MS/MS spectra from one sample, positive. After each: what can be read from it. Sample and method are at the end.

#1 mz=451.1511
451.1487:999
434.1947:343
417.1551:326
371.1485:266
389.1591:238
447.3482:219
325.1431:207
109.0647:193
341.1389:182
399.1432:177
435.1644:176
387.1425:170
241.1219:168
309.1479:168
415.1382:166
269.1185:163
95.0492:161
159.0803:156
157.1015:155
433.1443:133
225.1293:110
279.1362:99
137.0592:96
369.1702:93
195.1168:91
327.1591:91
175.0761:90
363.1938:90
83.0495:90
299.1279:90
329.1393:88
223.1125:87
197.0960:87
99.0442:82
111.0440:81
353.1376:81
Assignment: Best ion formula, uncertain: C23H28ClO7+. Retention 305 s.
Ranked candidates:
  chaetomugilin A, CC(O)C(C)C=CC1=CC2=C(Cl)C(=O)C3(C)OC4(O)C(C)C(C)OC(=O)C4C3C2=CO1 as [M+H]+, p=0.05
  CC(O)C(C)C=CC1=CC2=C(Cl)C(=O)C3(C)OC(O)(C(C)C(C)O)C(C(=O)O)C3C2=CO1 as [M+H-H2O]+, p=0.05
  none of these, p=0.90
Fragment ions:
  m/z 83.0495 C5H7O+
  m/z 95.0492 C6H7O+
  m/z 99.0442 C5H7O2+
  m/z 109.0647 C7H9O+
  m/z 111.0440 C6H7O2+
  m/z 137.0592 C8H9O2+
  m/z 157.1015 C12H13+
  m/z 159.0803 C11H11O+
  m/z 175.0761 C11H11O2+
  m/z 195.1168 C15H15+
  m/z 197.0960 C14H13O+
  m/z 223.1125 C16H15O+
  m/z 241.1219 C16H17O2+
  m/z 269.1185 C17H17O3+
  m/z 299.1279 C18H19O4+
  m/z 327.1591 C20H23O4+
  m/z 329.1393 C19H21O5+
  m/z 341.1389 C20H21O5+
  m/z 369.1702 C22H25O5+
  m/z 371.1485 C21H23O6+
  m/z 387.1425 C21H23O7+
  m/z 389.1591 C21H25O7+
  m/z 433.1443 C23H26ClO6+
  m/z 451.1487 C23H28ClO7+ precursor

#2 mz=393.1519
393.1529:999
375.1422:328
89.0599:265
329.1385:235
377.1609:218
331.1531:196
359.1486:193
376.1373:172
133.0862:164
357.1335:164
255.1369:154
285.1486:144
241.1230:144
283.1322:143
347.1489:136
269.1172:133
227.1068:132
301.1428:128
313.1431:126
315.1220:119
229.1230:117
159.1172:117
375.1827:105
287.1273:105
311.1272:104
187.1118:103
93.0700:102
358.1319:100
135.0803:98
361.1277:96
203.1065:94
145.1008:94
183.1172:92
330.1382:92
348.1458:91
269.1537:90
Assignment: Best ion formula, uncertain: C20H25O8+. This scan alone may not settle the call. Retention 305 s.
Fragment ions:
  m/z 89.0599 C4H9O2+
  m/z 93.0700 C7H9+
  m/z 133.0862 C6H13O3+
  m/z 135.0803 C9H11O+
  m/z 145.1008 C11H13+
  m/z 159.1172 C12H15+
  m/z 183.1172 C14H15+
  m/z 187.1118 C13H15O+
  m/z 203.1065 C13H15O2+
  m/z 227.1068 C15H15O2+
  m/z 229.1230 C15H17O2+
  m/z 241.1230 C16H17O2+
  m/z 255.1369 C17H19O2+
  m/z 269.1172 C17H17O3+
  m/z 269.1537 C18H21O2+
  m/z 283.1322 C18H19O3+
  m/z 285.1486 C18H21O3+
  m/z 287.1273 C17H19O4+
  m/z 301.1428 C18H21O4+
  m/z 311.1272 C19H19O4+
  m/z 313.1431 C19H21O4+
  m/z 315.1220 C18H19O5+
  m/z 329.1385 C19H21O5+
  m/z 331.1531 C19H23O5+
  m/z 347.1489 C19H23O6+
  m/z 357.1335 C20H21O6+
  m/z 361.1277 C19H21O7+
  m/z 375.1422 C20H23O7+
  m/z 393.1529 C20H25O8+ precursor

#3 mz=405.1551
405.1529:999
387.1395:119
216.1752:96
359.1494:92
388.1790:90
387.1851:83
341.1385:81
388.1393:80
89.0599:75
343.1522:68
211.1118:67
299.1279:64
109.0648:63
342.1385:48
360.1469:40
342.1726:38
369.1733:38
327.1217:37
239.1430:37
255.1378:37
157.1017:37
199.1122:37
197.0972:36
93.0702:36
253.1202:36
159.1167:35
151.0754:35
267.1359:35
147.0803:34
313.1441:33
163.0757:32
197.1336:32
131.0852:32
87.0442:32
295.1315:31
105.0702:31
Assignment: Best ion formula, uncertain: C21H25O8+. Retention 306 s.
Fragment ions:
  m/z 87.0442 C4H7O2+
  m/z 89.0599 C4H9O2+
  m/z 93.0702 C7H9+
  m/z 105.0702 C8H9+
  m/z 109.0648 C7H9O+
  m/z 131.0852 C10H11+
  m/z 147.0803 C10H11O+
  m/z 151.0754 C9H11O2+
  m/z 157.1017 C12H13+
  m/z 159.1167 C12H15+
  m/z 163.0757 C10H11O2+
  m/z 197.0972 C14H13O+
  m/z 197.1336 C15H17+
  m/z 199.1122 C14H15O+
  m/z 211.1118 C15H15O+
  m/z 239.1430 C17H19O+
  m/z 255.1378 C17H19O2+
  m/z 295.1315 C19H19O3+
  m/z 299.1279 C18H19O4+
  m/z 313.1441 C19H21O4+
  m/z 327.1217 C19H19O5+
  m/z 341.1385 C20H21O5+
  m/z 343.1522 C20H23O5+
  m/z 359.1494 C20H23O6+
  m/z 405.1529 C21H25O8+ precursor

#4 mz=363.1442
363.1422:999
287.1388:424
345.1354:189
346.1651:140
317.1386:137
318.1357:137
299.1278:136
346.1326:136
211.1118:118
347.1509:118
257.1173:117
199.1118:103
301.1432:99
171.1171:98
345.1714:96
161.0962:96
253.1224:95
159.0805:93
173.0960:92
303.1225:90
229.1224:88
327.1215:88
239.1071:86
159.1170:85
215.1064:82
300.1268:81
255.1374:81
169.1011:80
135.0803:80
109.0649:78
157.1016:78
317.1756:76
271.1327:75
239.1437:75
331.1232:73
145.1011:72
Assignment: Likely formula C19H22O7 ([M+H]+, ion C19H23O7+). Retention 307 s.
Fragment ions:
  m/z 109.0649 C7H9O+
  m/z 135.0803 C9H11O+
  m/z 145.1011 C11H13+
  m/z 157.1016 C12H13+
  m/z 159.0805 C11H11O+
  m/z 159.1170 C12H15+
  m/z 161.0962 C11H13O+
  m/z 169.1011 C13H13+
  m/z 171.1171 C13H15+
  m/z 173.0960 C12H13O+
  m/z 199.1118 C14H15O+
  m/z 211.1118 C15H15O+
  m/z 215.1064 C14H15O2+
  m/z 229.1224 C15H17O2+
  m/z 239.1071 C16H15O2+
  m/z 239.1437 C17H19O+
  m/z 253.1224 C17H17O2+
  m/z 255.1374 C17H19O2+
  m/z 257.1173 C16H17O3+
  m/z 271.1327 C17H19O3+
  m/z 299.1278 C18H19O4+
  m/z 301.1432 C18H21O4+
  m/z 303.1225 C17H19O5+
  m/z 317.1386 C18H21O5+
  m/z 327.1215 C19H19O5+
  m/z 345.1354 C19H21O6+
  m/z 363.1422 C19H23O7+ precursor

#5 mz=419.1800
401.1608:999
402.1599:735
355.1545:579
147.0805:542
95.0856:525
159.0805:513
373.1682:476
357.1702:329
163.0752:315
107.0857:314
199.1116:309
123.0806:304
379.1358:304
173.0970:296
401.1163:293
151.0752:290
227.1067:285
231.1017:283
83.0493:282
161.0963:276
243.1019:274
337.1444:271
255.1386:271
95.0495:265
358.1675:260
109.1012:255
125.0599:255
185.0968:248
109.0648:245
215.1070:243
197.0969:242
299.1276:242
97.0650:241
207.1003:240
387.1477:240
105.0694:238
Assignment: Fragments with one fitting formula: 109.1012 C8H13+, 107.0857 C8H11+, 105.0694 C8H9+, 95.0856 C7H11+. Retention 308 s.

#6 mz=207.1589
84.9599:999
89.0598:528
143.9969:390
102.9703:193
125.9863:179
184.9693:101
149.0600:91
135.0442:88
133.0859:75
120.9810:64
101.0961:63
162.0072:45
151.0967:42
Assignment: Composition C10H23O4+; not identified further. This scan alone may not settle the call. Much of the strong signal is not assigned to this ion. Retention 308 s.

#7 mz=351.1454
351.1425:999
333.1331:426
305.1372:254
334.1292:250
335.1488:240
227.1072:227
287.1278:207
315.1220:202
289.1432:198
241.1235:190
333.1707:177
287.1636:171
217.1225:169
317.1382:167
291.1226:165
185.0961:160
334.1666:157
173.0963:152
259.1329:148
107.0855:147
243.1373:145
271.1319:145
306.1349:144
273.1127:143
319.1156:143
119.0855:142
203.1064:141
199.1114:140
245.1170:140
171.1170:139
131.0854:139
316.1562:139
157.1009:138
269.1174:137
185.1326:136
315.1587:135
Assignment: Likely formula C18H22O7 ([M+H]+, ion C18H23O7+). Retention 308 s.
Ranked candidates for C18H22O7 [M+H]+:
  CCc1oc(=O)cc2c1CC1OC(=O)C3(C)C(O)C(O)C(O)C2(C)C13, p=0.10
  none of these, p=0.90
Fragment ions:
  m/z 107.0855 C8H11+
  m/z 119.0855 C9H11+
  m/z 131.0854 C10H11+
  m/z 157.1009 C12H13+
  m/z 171.1170 C13H15+
  m/z 173.0963 C12H13O+
  m/z 185.0961 C13H13O+
  m/z 185.1326 C14H17+
  m/z 199.1114 C14H15O+
  m/z 203.1064 C13H15O2+
  m/z 217.1225 C14H17O2+
  m/z 227.1072 C15H15O2+
  m/z 241.1235 C16H17O2+
  m/z 243.1373 C16H19O2+
  m/z 245.1170 C15H17O3+
  m/z 259.1329 C16H19O3+
  m/z 269.1174 C17H17O3+
  m/z 271.1319 C17H19O3+
  m/z 273.1127 C16H17O4+
  m/z 287.1278 C17H19O4+
  m/z 289.1432 C17H21O4+
  m/z 291.1226 C16H19O5+
  m/z 305.1372 C17H21O5+
  m/z 315.1220 C18H19O5+
  m/z 319.1156 C17H19O6+
  m/z 333.1331 C18H21O6+
  m/z 351.1425 C18H23O7+ precursor

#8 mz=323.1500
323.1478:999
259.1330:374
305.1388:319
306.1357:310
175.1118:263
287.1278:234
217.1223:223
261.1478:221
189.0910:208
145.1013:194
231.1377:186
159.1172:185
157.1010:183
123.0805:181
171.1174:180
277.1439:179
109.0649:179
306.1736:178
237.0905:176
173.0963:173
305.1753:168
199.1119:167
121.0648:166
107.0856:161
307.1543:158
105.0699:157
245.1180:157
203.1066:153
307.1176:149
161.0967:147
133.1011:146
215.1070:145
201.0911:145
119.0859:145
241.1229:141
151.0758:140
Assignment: Likely formula C17H22O6 ([M+H]+, ion C17H23O6+). This scan alone may not settle the call. Retention 308 s.
Fragment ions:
  m/z 105.0699 C8H9+
  m/z 107.0856 C8H11+
  m/z 109.0649 C7H9O+
  m/z 119.0859 C9H11+
  m/z 121.0648 C8H9O+
  m/z 123.0805 C8H11O+
  m/z 133.1011 C10H13+
  m/z 145.1013 C11H13+
  m/z 151.0758 C9H11O2+
  m/z 157.1010 C12H13+
  m/z 159.1172 C12H15+
  m/z 161.0967 C11H13O+
  m/z 171.1174 C13H15+
  m/z 173.0963 C12H13O+
  m/z 175.1118 C12H15O+
  m/z 189.0910 C12H13O2+
  m/z 199.1119 C14H15O+
  m/z 201.0911 C13H13O2+
  m/z 203.1066 C13H15O2+
  m/z 215.1070 C14H15O2+
  m/z 217.1223 C14H17O2+
  m/z 231.1377 C15H19O2+
  m/z 237.0905 C16H13O2+
  m/z 241.1229 C16H17O2+
  m/z 245.1180 C15H17O3+
  m/z 259.1330 C16H19O3+
  m/z 261.1478 C16H21O3+
  m/z 277.1439 C16H21O4+
  m/z 287.1278 C17H19O4+
  m/z 305.1388 C17H21O5+
  m/z 307.1176 C16H19O6+
  m/z 323.1478 C17H23O6+ precursor

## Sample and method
Source given for the study: environmental samples
Instrument: Q Exactive
Preparation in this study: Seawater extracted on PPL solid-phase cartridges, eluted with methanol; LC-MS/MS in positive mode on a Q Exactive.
Method: positive mode
Material: seawater dissolved organic matter
Extract: PPL solid-phase extraction
Study: Marine DOM Hawaii K-Bay Survey
Accession: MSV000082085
